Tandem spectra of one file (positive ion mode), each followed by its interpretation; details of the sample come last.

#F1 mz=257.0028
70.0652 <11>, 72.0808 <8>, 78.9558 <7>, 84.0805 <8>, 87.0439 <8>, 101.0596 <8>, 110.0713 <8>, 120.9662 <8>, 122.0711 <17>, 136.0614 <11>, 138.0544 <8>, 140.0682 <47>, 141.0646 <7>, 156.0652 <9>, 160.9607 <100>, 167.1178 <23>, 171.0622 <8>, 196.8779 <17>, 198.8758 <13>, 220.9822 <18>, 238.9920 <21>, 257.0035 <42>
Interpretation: Mass differences fit H2O to 238.9920, 2 H2O to 220.9822. No formula scored well. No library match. Retention time: 17 s.

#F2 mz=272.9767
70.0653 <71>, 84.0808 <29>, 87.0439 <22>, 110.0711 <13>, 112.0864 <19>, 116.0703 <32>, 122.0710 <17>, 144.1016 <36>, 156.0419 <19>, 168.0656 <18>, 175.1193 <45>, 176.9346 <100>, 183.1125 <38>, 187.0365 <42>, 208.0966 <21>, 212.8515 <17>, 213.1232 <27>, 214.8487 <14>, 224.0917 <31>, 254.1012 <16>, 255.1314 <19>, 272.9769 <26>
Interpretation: By mass alone: 70.0653 C4H8N+. Possible markers: 70.0653 (proline immonium). No formula scored well. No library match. Retention time: 18 s.

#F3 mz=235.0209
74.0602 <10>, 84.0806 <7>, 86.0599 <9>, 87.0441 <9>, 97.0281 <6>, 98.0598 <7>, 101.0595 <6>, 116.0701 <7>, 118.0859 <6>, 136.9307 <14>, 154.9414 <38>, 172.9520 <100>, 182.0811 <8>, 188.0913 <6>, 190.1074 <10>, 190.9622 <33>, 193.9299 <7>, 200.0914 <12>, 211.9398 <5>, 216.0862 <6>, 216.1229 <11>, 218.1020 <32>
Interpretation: By mass alone: 97.0281 C5H5O2+, 86.0599 C4H8NO+, 74.0602 C3H8NO+. No formula scored well. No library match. Retention time: 19 s.

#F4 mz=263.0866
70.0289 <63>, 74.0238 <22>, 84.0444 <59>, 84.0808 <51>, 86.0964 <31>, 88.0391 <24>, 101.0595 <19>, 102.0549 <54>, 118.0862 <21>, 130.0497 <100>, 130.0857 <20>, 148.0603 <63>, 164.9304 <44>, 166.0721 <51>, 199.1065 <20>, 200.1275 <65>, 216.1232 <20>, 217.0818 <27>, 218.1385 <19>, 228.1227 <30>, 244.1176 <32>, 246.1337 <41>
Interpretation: Mass differences fit CH2O2 to 217.0818. Likely formula C9H14N2O7 ([M+H]+, ion C9H15N2O7+). Estimated probability 0.75. Retention time: 21 s.
Ranked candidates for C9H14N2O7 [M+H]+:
- 0.14 NC(CCC(=O)O)C(=O)NC(CC(=O)O)C(=O)O
- 0.12 Glutamylaspartate, NC(CCC(=O)NC(CC(=O)O)C(=O)O)C(=O)O
- 0.11 Asp-Glu, NC(CC(=O)O)C(=O)NC(CCC(=O)O)C(=O)O
- 0.06 beta-Asp-Glu, NC(CC(=O)NC(CCC(=O)O)C(=O)O)C(=O)O
- 0.57 not listed

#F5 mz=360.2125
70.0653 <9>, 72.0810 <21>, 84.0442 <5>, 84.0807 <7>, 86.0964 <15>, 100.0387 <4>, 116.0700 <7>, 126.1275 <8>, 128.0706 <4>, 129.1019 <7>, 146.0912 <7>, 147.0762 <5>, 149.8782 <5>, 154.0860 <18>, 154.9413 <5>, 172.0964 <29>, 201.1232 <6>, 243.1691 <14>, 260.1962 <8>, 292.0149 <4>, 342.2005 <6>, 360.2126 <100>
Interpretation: Ion formula probably C16H30N3O6+. This scan alone may not settle the call. Estimated probability 0.89. Retention time: 25 s.

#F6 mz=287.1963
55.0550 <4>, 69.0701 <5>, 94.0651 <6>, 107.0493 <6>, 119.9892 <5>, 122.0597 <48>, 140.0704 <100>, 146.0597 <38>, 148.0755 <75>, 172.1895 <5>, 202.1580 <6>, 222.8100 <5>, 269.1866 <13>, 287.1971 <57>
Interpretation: Mass differences fit H2O to 269.1866. By mass alone: 140.0704 C7H10NO2+, 94.0651 C6H8N+, 69.0701 C5H9+. Formula candidates: C14H27N2O4+, score 0.88. The first would be C14H26N2O4 as [M+H]+. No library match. Retention time: 182 s.

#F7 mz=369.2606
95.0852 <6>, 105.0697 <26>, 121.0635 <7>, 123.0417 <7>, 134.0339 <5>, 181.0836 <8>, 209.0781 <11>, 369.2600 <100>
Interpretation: By mass alone: 105.0697 C8H9+, 95.0852 C7H11+. Formula candidates: C19H38NaO5+, score 0.09. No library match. Retention time: 302 s.

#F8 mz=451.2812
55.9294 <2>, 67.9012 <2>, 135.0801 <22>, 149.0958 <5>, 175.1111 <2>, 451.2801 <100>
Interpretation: By mass alone: 149.0958 C10H13O+, 135.0801 C9H11O+. Formula candidates: C22H44O7P+, score 0.31. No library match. Retention time: 364 s.

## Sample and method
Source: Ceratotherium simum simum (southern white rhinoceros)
Instrument: Q Exactive
Study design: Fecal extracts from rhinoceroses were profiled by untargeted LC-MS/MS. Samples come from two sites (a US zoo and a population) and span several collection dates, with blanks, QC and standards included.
Sex: female
Extract: methanol-water (1:1)
Latitude and longitude as deposited: 32.88 N, 117.23 W
Method: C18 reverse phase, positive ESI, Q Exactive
Setting: zoo
Health: healthy
Material: feces
Study: SD Zoo - Rhino fecal samples 2019
